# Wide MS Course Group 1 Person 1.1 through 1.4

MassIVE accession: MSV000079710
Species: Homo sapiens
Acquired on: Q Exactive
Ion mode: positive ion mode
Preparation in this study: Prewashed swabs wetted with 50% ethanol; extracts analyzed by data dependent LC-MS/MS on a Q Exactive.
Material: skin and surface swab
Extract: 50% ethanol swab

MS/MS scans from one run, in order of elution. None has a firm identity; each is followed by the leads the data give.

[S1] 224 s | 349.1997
'93.0704','39'[C7H9+] '99.0445','69'[C5H7O2+] '107.0870','46'
'109.0651','39'[C7H9O+] '123.0807','47' '125.0963','72'
'149.0980','47' '189.1272','40'[C13H17O+] '333.2112','68'
'349.1984','999'[C18H30NaO5+ (precursor)]
-> Tentative composition C18H30NaO5+. Another ion of the same compound would help confirm this. (p = 0.53)

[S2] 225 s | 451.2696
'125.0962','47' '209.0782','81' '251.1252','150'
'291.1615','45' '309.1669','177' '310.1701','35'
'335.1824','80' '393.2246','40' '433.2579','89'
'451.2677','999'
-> No formula scored well. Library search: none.

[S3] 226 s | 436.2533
'83.0851','358'[C6H11+] '125.0962','429' '175.0964','491'[C8H15O4+]
'189.1120','573'[C9H17O4+] '213.1119','685'[C11H17O4+] '227.1275','825'[C12H19O4+]
'231.1224','878'[C11H19O5+] '245.1381','999'[C12H21O5+] '383.2061','248'[C20H31O7+ (loss of 2 H2O + NH3)]
'401.2167','676'[C20H33O8+ (loss of H2O + NH3)]
-> Tentative composition C20H38NO9+.

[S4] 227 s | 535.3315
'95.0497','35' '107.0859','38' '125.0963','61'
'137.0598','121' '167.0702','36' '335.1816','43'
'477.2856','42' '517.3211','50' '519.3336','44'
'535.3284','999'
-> Mass differences fit H2O to 517.3211. Fragments with one fitting formula: 107.0859 C8H11+, 95.0497 C6H7O+. No formula scored well. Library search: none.

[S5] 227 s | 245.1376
'81.0705','216'[C6H9+] '83.0861','323'[C6H11+] '97.1016','893'[C7H13+]
'107.0858','324'[C8H11+] '124.0871','437' '125.0962','999'
'189.1121','899'[C9H17O4+ (loss of C3H4O)] '226.1801','704' '227.1833','287'
'245.1378','911'[C12H21O5+ (precursor)]
-> Tentative composition C12H21O5+. (p = 0.67)

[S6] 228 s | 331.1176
'95.0861','72'[C7H11+] '137.0598','459'[C8H9O2+] '149.0597','168'[C9H9O2+]
'167.0703','448'[C9H11O3+] '183.0805','80'[C13H11O+] '211.0787','98'
'243.1016','68'[C15H15O3+ (loss of C3H4O3)] '251.1644','73' '288.0992','139'[C16H16O5+•]
'331.1174','999'[C18H19O6+ (precursor)]
-> Ion C18H19O6+, likely [M+H]+ of C18H18O6; structure open. (p = 0.81)

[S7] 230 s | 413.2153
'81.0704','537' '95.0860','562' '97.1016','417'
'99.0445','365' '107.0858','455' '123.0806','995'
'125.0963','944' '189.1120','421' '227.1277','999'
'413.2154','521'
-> Fragments with one fitting formula: 107.0858 C8H11+, 99.0445 C5H7O2+, 97.1016 C7H13+, 95.0860 C7H11+, 81.0704 C6H9+. Ranked ion formulas (unconfirmed): C21H33O8+ 0.32. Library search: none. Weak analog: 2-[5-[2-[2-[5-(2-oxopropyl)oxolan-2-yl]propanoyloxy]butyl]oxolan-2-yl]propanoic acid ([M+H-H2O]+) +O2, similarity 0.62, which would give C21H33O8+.

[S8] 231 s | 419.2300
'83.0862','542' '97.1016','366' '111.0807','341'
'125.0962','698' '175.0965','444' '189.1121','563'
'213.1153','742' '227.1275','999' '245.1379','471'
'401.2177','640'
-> Fragments with one fitting formula: 111.0807 C7H11O+, 97.1016 C7H13+, 83.0862 C6H11+. Ranked ion formulas (unconfirmed): C21H31N4O5+ 0.08. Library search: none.

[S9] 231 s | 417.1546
'99.0445','113'[C5H7O2+] '125.0963','155' '167.0702','999'[C9H11O3+]
'173.0596','187'[C11H9O2+] '181.0494','570'[C9H9O4+] '191.0702','283'[C11H11O3+]
'213.1152','141' '227.1275','169'[C12H19O4+] '387.1429','111'[C21H23O7+ (loss of CH2O)]
'401.2165','159'
-> Tentative composition C22H25O8+. A better scan would help confirm this. (p = 0.85)

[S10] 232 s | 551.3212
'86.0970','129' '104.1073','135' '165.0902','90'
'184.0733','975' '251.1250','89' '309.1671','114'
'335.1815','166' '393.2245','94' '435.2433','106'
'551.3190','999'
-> Fragments with one fitting formula: 104.1073 C5H14NO+, 86.0970 C5H12N+. No formula scored well. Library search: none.

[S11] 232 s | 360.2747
'93.0703','269'[C7H9+] '99.0445','832'[C5H7O2+] '107.0859','260'[C8H11+]
'109.0662','250' '123.0806','317' '125.0961','376'
'151.1115','291'[C10H15O+] '167.0701','302'[C9H11O3+] '233.1534','365'
'251.1638','999'
-> Tentative composition C19H38NO5+. This spectrum alone may not be enough to confirm it. (p = 0.58)

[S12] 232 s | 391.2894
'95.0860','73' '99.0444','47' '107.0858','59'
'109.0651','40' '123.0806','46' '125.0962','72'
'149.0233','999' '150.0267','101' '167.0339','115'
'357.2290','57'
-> Fragments with one fitting formula: 107.0858 C8H11+, 95.0860 C7H11+. No formula scored well. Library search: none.

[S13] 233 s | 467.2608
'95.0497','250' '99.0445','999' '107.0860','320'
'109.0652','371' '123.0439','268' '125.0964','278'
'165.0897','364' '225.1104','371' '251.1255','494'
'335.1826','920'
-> Fragments with one fitting formula: 109.0652 C7H9O+, 107.0860 C8H11+, 99.0445 C5H7O2+, 95.0497 C6H7O+. No formula scored well. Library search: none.

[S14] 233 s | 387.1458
'79.0548','222'[C6H7+] '81.0705','147'[C6H9+] '83.0861','257'[C6H11+]
'97.1016','777'[C7H13+] '107.0859','370'[C8H11+] '125.0962','999'
'137.0597','133'[C8H9O2+] '143.1066','200'[C8H15O2+] '189.1121','641'[C9H17O4+]
'227.1275','135'
-> Tentative composition C21H23O7+. A better scan would help confirm this. (p = 0.72)

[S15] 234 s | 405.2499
'97.1016','687'[C7H13+] '107.0859','268'[C8H11+] '125.0962','999'
'189.1121','804'[C9H17O4+] '217.1432','408'[C11H21O4+] '227.1277','451'[C12H19O4+]
'245.1424','407' '369.2270','231'[C20H33O6+ (loss of 2 H2O)] '387.2378','897'[C20H35O7+ (loss of H2O)]
'388.2411','260'
-> Tentative composition C20H37O8+.

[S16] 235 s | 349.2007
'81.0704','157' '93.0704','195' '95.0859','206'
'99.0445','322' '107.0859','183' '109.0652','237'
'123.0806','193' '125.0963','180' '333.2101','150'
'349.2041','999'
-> Ranked ion formulas (unconfirmed): C20H29O5+ 0.79. Assuming C20H29O5+: main product ions: 109.0652 C7H9O+, 107.0859 C8H11+, 99.0445 C5H7O2+, 95.0859 C7H11+, 93.0704 C7H9+, 81.0704 C6H9+. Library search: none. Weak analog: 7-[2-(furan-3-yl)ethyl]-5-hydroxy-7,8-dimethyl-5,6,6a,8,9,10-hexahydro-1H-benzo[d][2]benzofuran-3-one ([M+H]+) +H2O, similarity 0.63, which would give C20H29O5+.

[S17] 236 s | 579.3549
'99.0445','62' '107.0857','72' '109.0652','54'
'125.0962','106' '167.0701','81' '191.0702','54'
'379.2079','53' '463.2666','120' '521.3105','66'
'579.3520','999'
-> Fragments with one fitting formula: 109.0652 C7H9O+, 107.0857 C8H11+, 99.0445 C5H7O2+. No formula scored well. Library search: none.

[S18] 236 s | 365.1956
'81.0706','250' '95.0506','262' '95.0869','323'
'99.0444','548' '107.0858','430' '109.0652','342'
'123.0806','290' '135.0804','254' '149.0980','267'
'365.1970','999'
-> Tentative composition C20H29O6+. A better scan would help confirm this.

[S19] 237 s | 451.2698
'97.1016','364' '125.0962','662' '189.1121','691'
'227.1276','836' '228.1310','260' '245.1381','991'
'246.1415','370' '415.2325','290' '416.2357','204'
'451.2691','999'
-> Ranked ion formulas (unconfirmed): C25H39O7+ 0.86. The first would be C25H38O7 as [M+H]+. Assuming C25H39O7+: peaks explained: 245.1381 C12H21O5+, 227.1276 C12H19O4+, 189.1121 C9H17O4+, 97.1016 C7H13+. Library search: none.

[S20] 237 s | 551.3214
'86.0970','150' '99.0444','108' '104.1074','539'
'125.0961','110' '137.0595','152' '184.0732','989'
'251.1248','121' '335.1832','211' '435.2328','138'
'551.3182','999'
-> Fragments with one fitting formula: 104.1074 C5H14NO+, 99.0444 C5H7O2+, 86.0970 C5H12N+. Possible markers: 104.1074 (choline). No formula scored well. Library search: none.

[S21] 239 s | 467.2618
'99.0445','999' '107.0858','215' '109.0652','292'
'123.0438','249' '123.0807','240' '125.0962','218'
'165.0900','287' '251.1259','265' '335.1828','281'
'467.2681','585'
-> Fragments with one fitting formula: 109.0652 C7H9O+, 107.0858 C8H11+, 99.0445 C5H7O2+. No formula scored well. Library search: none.

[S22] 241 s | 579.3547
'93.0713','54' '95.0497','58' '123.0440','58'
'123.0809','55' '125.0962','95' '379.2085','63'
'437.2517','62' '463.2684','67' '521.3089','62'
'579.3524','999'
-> Fragments with one fitting formula: 123.0440 C7H7O2+, 95.0497 C6H7O+. No formula scored well. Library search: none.

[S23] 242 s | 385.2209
'83.0861','260'[C6H11+] '95.0860','999'[C7H11+] '97.1016','350'[C7H13+]
'99.0444','150'[C5H7O2+] '107.0859','197'[C8H11+] '109.1016','217'[C8H13+]
'125.0962','547' '189.1121','322'[C9H17O4+] '227.1276','207'[C12H19O4+]
'385.2220','543'[C20H33O7+ (precursor)]
-> Tentative composition C20H33O7+. Another ion of the same compound would help confirm this. (p = 0.77)

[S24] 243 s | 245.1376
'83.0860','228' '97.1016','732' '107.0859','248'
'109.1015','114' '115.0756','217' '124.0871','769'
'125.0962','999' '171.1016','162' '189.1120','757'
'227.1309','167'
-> Mass differences fit C6H10O5 to 83.0860. Fragments with one fitting formula: 124.0871 C6H10N3+, 115.0756 C6H11O2+, 109.1015 C8H13+, 107.0859 C8H11+, 97.1016 C7H13+, 83.0860 C6H11+. No formula scored well. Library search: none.

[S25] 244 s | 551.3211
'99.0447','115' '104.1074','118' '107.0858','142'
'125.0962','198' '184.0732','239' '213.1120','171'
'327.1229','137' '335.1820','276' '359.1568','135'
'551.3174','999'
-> Fragments with one fitting formula: 107.0858 C8H11+, 104.1074 C5H14NO+, 99.0447 C5H7O2+. Possible markers: 104.1074 (choline). No formula scored well. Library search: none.

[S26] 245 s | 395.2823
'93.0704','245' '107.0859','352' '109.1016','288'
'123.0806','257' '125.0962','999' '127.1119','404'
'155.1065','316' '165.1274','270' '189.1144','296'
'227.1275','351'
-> Fragments with one fitting formula: 127.1119 C8H15O+, 109.1016 C8H13+, 107.0859 C8H11+, 93.0704 C7H9+. Ranked ion formulas (unconfirmed): C20H43O5S+ 0.11. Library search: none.

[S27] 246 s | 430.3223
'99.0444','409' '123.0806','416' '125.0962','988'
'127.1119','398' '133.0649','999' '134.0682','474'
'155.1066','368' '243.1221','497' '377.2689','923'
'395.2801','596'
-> Fragments with one fitting formula: 127.1119 C8H15O+, 99.0444 C5H7O2+. No formula scored well. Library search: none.

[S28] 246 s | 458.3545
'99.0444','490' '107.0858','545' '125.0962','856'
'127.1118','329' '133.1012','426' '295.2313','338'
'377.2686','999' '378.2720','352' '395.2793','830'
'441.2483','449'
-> Fragments with one fitting formula: 133.1012 C10H13+, 127.1118 C8H15O+, 107.0858 C8H11+, 99.0444 C5H7O2+. No formula scored well. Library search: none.

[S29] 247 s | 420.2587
'95.0860','522'[C7H11+] '97.1017','234'[C7H13+] '125.0962','432'
'189.1120','408'[C9H17O4+] '213.1120','431'[C11H17O4+] '215.1276','260'[C11H19O4+]
'227.1275','871'[C12H19O4+] '245.1422','375' '385.2219','999'[C20H33O7+ (loss of H2O + NH3)]
'386.2259','263'
-> Tentative composition C20H38NO8+.

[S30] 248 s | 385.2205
'83.0861','445'[C6H11+] '95.0860','999'[C7H11+] '97.1017','472'[C7H13+]
'99.0446','280'[C5H7O2+] '107.0859','311'[C8H11+] '109.1015','422'[C8H13+]
'125.0962','605' '189.1122','450'[C9H17O4+] '227.1275','291'[C12H19O4+]
'385.2216','696'[C20H33O7+ (precursor)]
-> Tentative composition C20H33O7+. Another ion of the same compound would help confirm this. (p = 0.73)

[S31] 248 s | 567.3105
'95.0505','162' '107.0857','266'[C8H11+] '123.0420','237'[C5H8NaO2+]
'123.0807','230' '125.0963','230' '167.0695','238'[C9H11O3+]
'177.0552','320'[C10H9O3+] '251.1251','999'[C12H20NaO4+] '265.1415','173'[C13H22NaO4+]
'293.1403','185'
-> Tentative composition C28H48NaO10+. This spectrum alone may not be enough to confirm it. (p = 0.63)

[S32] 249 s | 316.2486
'81.0704','351'[C6H9+] '83.0861','501'[C6H11+] '93.0703','999'[C7H9+]
'95.0860','417'[C7H11+] '107.0496','314'[C7H7O+] '111.0808','709'[C7H11O+]
'125.0963','433' '129.0912','659'[C7H13O2+] '149.0598','448'[C9H9O2+]
'175.0968','339'[C8H15O4+]
-> Tentative composition C17H34NO4+. (p = 0.59)

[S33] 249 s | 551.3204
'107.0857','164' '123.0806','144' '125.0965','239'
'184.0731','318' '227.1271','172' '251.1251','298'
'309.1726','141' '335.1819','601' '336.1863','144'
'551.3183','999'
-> Fragments with one fitting formula: 107.0857 C8H11+. No formula scored well. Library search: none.

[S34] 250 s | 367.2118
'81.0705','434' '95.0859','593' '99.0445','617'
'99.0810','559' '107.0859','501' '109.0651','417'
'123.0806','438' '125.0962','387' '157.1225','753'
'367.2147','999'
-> Ranked ion formulas (unconfirmed): C20H31O6+ 0.83. Assuming C20H31O6+: peaks explained: 157.1225 C9H17O2+, 109.0651 C7H9O+, 107.0859 C8H11+, 99.0810 C6H11O+, 99.0445 C5H7O2+, 95.0859 C7H11+, 81.0705 C6H9+. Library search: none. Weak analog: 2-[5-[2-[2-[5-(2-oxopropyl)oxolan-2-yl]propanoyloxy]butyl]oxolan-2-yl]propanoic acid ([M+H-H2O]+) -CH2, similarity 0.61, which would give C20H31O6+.
